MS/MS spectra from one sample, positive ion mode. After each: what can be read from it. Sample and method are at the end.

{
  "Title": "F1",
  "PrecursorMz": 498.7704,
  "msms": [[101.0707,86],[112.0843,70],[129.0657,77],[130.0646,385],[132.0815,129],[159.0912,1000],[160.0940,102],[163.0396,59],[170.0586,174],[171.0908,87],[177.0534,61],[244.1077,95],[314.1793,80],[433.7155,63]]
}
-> Fragments with one fitting formula: 130.0646 C9H8N+, 101.0707 C4H9N2O+. No formula scored well. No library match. It comes off at 277 s.

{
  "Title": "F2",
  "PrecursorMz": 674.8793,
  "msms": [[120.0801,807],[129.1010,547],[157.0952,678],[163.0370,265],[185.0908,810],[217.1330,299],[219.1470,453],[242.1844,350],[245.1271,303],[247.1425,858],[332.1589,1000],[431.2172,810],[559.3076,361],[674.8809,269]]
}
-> Fragments with one fitting formula: 120.0801 C8H10N+. No formula scored well. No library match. It comes off at 272 s.

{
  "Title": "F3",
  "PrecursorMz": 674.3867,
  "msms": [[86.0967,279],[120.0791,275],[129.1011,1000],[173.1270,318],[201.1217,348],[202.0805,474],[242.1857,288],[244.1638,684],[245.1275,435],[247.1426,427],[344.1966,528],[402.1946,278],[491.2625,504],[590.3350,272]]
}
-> Fragments with one fitting formula: 86.0967 C5H12N+. No formula scored well. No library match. It comes off at 275 s.

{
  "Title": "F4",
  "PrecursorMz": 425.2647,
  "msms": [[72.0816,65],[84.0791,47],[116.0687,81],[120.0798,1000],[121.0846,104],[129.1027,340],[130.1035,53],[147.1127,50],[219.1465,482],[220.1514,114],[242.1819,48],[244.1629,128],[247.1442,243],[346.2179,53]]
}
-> Fragments with one fitting formula: 129.1027 C6H13N2O+, 120.0798 C8H10N+, 116.0687 C5H10NO2+, 72.0816 C4H10N+. Formula candidates: C22H37N2O6+ (score 0.34, explains 85%). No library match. It comes off at 261 s.

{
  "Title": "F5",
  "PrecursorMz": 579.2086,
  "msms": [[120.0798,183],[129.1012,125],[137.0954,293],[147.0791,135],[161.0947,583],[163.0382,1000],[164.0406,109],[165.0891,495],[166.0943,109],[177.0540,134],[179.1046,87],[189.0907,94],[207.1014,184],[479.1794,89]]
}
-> Fragments with one fitting formula: 120.0798 C8H10N+. No formula scored well. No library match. It comes off at 268 s.

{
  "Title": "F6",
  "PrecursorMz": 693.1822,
  "msms": [[145.0272,181,"C9H5O2+"],[163.0377,629,"C9H7O3+"],[164.0408,64],[177.0534,1000,"C10H9O3+"],[178.0568,108]]
}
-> [M+H]+ of C35H32O15; a weak lead is COc1cc(C=CC(=O)OC2C(OC(=O)C=Cc3ccc(O)c(O)c3)CC(O)(C(=O)O)CC2OC(=O)C=Cc2ccc(O)c(O)c2)ccc1O or something close to it. Class: Organooxygen compounds. (p = 0.53). It comes off at 272 s.
Chance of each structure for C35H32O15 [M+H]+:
  COc1cc(C=CC(=O)OC2C(OC(=O)C=Cc3ccc(O)c(O)c3)CC(O)(C(=O)O)CC2OC(=O)C=Cc2ccc(O)c(O)c2)ccc1O (0.36)
  COc1cc(C=CC(=O)OC2CC(O)(C(=O)O)CC(OC(=O)C=Cc3ccc(O)c(O)c3)C2OC(=O)C=Cc2ccc(O)c(O)c2)ccc1O (in silico) (0.09)
  none of these (0.55)

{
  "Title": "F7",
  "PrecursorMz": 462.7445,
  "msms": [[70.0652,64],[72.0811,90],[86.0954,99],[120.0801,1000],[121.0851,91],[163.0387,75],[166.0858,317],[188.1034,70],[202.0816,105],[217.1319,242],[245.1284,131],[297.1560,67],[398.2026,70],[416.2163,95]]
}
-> Fragments with one fitting formula: 120.0801 C8H10N+, 86.0954 C5H12N+, 72.0811 C4H10N+, 70.0652 C4H8N+. No formula scored well. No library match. It comes off at 274 s.

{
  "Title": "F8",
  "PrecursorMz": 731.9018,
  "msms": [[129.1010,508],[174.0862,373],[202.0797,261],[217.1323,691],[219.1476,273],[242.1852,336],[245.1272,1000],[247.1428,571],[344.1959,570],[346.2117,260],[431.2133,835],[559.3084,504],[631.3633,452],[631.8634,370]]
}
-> No formula scored well. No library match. It comes off at 274 s.

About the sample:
Source given for the study: food metagenome
Instrument: maXis
Study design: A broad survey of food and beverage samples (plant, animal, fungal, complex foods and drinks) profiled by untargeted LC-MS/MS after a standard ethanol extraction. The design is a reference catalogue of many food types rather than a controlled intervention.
Material: Sweet_potato_baked_peel_eaten_fat_added_in_cooking
Setting: solid material, frozen
Method: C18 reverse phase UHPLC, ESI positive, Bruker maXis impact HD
Food category: food_source_plant
Extract: ethanol-water (19:1)
Project: GFOP - Food - Beverage - Data set 1
Keywords: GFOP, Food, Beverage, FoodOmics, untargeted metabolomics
